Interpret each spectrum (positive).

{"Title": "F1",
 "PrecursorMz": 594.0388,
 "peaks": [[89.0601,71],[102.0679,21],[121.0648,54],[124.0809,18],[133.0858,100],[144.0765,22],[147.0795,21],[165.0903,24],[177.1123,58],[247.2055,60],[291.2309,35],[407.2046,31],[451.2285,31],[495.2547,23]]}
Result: Fragments with one fitting formula: 89.0601 C4H9O2+. Observed at 6.9 min.

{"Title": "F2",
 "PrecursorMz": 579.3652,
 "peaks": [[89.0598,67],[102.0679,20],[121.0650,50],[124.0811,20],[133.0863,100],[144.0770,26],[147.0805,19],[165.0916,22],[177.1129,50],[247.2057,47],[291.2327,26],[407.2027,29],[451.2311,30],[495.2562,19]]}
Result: Fragments with one fitting formula: 89.0598 C4H9O2+. Observed at 6.9 min.

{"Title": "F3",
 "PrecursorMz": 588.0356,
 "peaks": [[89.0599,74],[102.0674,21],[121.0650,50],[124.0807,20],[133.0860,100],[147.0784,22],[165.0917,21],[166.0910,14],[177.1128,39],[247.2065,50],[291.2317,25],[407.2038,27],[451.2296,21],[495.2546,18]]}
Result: Fragments with one fitting formula: 89.0599 C4H9O2+. Observed at 6.9 min.

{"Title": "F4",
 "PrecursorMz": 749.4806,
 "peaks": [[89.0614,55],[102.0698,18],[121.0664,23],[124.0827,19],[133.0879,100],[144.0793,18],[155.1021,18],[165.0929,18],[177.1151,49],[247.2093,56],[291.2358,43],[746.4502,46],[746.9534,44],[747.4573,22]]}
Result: Fragments with one fitting formula: 89.0614 C4H9O2+. Observed at 6.9 min.

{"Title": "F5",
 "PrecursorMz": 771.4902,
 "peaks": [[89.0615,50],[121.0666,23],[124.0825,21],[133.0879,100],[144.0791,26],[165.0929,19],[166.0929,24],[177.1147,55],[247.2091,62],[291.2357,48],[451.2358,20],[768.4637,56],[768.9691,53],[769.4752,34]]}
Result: Fragments with one fitting formula: 89.0615 C4H9O2+. Observed at 6.9 min.

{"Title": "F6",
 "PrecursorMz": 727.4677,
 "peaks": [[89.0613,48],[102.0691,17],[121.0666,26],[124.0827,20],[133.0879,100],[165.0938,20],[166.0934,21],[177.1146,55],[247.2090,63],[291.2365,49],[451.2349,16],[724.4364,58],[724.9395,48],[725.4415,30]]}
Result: Fragments with one fitting formula: 89.0613 C4H9O2+. Observed at 6.9 min.

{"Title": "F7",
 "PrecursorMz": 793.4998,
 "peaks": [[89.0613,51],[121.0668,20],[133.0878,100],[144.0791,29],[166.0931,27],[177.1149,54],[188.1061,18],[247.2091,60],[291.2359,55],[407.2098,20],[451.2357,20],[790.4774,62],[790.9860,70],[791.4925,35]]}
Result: Fragments with one fitting formula: 89.0613 C4H9O2+. Observed at 6.9 min.

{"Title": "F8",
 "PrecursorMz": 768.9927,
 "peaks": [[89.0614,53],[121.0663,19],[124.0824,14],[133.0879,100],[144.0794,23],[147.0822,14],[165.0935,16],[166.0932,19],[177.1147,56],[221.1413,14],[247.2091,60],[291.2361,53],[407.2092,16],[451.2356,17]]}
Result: Fragments with one fitting formula: 89.0614 C4H9O2+. Observed at 6.9 min.

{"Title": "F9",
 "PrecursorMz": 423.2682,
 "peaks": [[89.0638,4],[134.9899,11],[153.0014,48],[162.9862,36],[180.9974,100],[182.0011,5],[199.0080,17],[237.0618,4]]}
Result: Ranked ion formulas (unconfirmed): C23H39N2O3S+ 0.15. Observed at 7.5 min.

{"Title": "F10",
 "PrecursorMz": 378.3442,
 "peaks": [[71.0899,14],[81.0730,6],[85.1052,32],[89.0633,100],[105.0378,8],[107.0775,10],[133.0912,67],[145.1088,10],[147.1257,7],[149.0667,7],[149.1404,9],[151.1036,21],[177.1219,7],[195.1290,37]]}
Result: Fragments with one fitting formula: 149.1404 C5H17N4O+, 147.1257 C5H15N4O+. Observed at 7.7 min.

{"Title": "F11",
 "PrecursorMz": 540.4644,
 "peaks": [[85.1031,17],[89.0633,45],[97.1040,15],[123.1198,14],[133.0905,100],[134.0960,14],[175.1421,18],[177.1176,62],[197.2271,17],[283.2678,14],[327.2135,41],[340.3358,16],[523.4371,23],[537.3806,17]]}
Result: Best ion formula, uncertain: C32H62NO5+. A better scan would help confirm this. Observed at 7.9 min.

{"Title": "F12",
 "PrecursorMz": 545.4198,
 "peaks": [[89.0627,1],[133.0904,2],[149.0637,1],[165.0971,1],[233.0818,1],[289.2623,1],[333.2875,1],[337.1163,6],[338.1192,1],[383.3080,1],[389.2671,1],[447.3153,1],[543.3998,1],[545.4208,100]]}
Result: Best ion formula, uncertain: C32H58NaO5+. Another ion of the same compound would help confirm this. Observed at 8.0 min.

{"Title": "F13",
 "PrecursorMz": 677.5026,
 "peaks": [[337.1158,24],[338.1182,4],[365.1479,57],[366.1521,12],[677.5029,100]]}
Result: Best ion formula, uncertain: C38H70NaO8+. Another ion of the same compound would help confirm this. Observed at 8.0 min.

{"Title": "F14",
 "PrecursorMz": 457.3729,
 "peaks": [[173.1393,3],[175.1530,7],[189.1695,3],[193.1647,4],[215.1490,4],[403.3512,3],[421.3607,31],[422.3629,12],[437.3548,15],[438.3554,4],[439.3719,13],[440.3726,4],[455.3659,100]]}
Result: Best ion formula, uncertain: C30H49O3+. The call may need more than this one scan. Much of the strong signal is not assigned to this ion. Observed at 8.1 min.

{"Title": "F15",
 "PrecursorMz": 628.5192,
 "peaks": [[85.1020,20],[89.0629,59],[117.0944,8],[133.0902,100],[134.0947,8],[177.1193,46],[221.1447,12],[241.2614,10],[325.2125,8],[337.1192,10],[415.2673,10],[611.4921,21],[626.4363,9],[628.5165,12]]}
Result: Neutral losses: NH3 to 611.4921. Fragments with one fitting formula: 85.1020 C6H13+. Observed at 8.1 min.

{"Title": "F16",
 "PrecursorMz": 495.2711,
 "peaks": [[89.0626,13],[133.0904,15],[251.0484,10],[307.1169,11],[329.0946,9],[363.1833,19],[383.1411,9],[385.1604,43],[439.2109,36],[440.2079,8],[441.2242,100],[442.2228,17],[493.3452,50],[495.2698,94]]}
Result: Best ion formula, uncertain: C30H40O4P+. A better scan would help confirm this. Confidence 0.74. Observed at 8.1 min.
Chance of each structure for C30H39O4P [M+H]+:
  tris(4-tert-butylphenyl) phosphate, CC(C)(C)c1ccc(OP(=O)(Oc2ccc(C(C)(C)C)cc2)Oc2ccc(C(C)(C)C)cc2)cc1, p=0.22
  tris[4-(2-methylpropyl)phenyl] phosphate, CC(C)Cc1ccc(OP(=O)(Oc2ccc(CC(C)C)cc2)Oc2ccc(CC(C)C)cc2)cc1, p=0.08
  Tris(tert-butylphenyl) phosphate, CC(C)(C)c1ccccc1OP(=O)(Oc1ccccc1C(C)(C)C)Oc1ccccc1C(C)(C)C, p=0.03
  none of these, p=0.67
Assigned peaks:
  329.0946 C18H18O4P+
  383.1411 C22H24O4P+
  385.1604 C22H26O4P+
  441.2242 C26H34O4P+
  495.2698 C30H40O4P+ precursor

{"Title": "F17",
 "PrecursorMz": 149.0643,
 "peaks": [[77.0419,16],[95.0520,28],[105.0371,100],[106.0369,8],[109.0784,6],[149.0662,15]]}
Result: Ranked ion formulas (unconfirmed): C6H13O2S+ 0.08. Observed at 8.1 min.

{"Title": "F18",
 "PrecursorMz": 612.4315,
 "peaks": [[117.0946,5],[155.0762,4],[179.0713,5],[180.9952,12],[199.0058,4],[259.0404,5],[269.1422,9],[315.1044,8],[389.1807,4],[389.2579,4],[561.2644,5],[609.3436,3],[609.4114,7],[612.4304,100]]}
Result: Unknown. Observed at 8.4 min.

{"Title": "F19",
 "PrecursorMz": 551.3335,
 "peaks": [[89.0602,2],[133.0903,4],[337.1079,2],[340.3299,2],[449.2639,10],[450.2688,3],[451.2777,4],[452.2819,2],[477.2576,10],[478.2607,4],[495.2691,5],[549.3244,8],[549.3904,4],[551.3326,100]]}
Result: Best ion formula, uncertain: C33H44FN2O4+. A better scan would help confirm this. Confidence 0.72. Observed at 8.5 min.
Chance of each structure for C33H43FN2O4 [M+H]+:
  Cc1nc2c(cc(C3CCC(C)(C)CC3)n2C)c(-c2cc(F)c3c(c2C)CCCO3)c1C(OC(C)(C)C)C(=O)O, p=0.27
  none of these, p=0.73
Assigned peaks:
  452.2819 C28H38NO4+
  477.2576 C29H34FN2O3+
  495.2691 C29H36FN2O4+
  551.3326 C33H44FN2O4+ precursor

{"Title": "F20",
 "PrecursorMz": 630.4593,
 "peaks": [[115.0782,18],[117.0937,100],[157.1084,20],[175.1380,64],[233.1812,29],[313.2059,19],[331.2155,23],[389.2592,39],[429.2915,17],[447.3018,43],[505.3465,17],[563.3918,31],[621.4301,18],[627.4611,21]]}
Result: Best ion formula, uncertain: C32H65NNaO9+. Another ion of the same compound would help confirm this. Much of the strong signal is not assigned to this ion. Observed at 8.6 min.

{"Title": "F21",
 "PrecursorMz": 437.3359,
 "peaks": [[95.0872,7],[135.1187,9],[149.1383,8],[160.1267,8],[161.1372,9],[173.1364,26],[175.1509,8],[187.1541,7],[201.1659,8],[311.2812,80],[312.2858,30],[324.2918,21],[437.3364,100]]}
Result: Fragments with one fitting formula: 149.1383 C5H17N4O+, 135.1187 C10H15+, 95.0872 C7H11+. Observed at 8.6 min.

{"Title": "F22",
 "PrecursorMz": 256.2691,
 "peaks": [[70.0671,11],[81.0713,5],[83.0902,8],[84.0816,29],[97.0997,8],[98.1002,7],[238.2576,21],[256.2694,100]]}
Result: Neutral losses: H2O to 238.2576. Observed at 8.8 min.

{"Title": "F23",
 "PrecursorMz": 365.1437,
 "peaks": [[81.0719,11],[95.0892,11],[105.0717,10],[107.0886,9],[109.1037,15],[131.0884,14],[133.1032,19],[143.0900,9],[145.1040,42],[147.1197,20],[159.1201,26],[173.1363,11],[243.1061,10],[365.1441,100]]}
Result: Fragments with one fitting formula: 81.0719 C6H9+. Observed at 8.8 min.

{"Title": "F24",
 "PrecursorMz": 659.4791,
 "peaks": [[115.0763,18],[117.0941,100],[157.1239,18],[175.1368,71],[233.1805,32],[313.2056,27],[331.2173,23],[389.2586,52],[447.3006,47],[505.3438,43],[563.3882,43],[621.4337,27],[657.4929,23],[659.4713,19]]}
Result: Not annotated. Observed at 8.8 min.

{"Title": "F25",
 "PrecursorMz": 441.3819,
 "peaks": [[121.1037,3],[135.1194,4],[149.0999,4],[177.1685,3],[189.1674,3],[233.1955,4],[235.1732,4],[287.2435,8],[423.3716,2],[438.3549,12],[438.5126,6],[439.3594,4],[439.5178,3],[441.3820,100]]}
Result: Neutral losses: H2O to 423.3716. Observed at 8.9 min.

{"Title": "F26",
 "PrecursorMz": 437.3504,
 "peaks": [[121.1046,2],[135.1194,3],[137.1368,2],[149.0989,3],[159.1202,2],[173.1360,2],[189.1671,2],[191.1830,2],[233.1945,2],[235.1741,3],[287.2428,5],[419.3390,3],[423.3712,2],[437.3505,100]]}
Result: Neutral losses: H2O to 419.3390. Observed at 8.9 min.

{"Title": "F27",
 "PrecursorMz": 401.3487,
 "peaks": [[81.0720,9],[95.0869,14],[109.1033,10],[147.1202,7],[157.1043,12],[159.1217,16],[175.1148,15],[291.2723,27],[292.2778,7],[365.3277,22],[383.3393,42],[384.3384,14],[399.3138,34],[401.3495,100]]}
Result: Neutral losses: H2O to 383.3393, 2 H2O to 365.3277. Fragments with one fitting formula: 109.1033 C8H13+, 95.0869 C7H11+. Observed at 9.0 min.

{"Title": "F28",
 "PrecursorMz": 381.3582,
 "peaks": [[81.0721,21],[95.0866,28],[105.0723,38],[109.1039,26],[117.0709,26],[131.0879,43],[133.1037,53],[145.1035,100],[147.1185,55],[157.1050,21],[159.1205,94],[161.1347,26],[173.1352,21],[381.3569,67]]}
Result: Fragments with one fitting formula: 95.0866 C7H11+. Observed at 9.0 min.

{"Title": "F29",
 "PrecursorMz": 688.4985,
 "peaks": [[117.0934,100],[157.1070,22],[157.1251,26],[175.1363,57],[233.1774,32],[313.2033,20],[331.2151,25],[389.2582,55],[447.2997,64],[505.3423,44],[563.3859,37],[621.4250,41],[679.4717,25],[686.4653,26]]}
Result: Best ion formula, uncertain: C37H70NO10+. Another ion of the same compound would help confirm this. Confidence 0.79. Observed at 9.0 min.
Assigned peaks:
  313.2033 C17H29O5+
  389.2582 C20H37O7+
  447.2997 C23H43O8+
  505.3423 C26H49O9+
  563.3859 C29H55O10+

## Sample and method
Species: Homo sapiens
MS platform: maXis
Preparation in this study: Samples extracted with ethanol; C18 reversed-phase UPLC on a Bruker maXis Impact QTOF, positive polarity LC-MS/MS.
Material: oral cavity swab
Clinical group: healthy late preterm infant
Method: C18 RP-UPLC maXis Impact positive mode
